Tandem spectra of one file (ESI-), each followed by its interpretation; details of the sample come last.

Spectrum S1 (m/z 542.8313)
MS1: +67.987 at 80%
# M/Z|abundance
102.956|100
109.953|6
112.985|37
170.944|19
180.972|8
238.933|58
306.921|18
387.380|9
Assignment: Likely inorganic or metal-containing ion. Estimated probability 0.65. Retention 58 s. CE 25.

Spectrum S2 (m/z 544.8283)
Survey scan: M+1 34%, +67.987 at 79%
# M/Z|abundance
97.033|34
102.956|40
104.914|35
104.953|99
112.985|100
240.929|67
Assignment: Likely inorganic or metal-containing ion. Estimated probability 0.65. Retention 59 s. CE 25.

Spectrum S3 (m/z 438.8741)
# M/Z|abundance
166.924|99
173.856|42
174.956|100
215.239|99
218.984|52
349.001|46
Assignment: Likely inorganic or metal-containing ion. Estimated probability 0.65. Retention 72 s. CE 25.

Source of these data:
Species: Homo sapiens
Acquired on: ABI Sciex 6600 TripleTOF
Genotype: circLARP2 knockout
Strain: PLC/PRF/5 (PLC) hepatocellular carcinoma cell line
Material: Cultured cells
This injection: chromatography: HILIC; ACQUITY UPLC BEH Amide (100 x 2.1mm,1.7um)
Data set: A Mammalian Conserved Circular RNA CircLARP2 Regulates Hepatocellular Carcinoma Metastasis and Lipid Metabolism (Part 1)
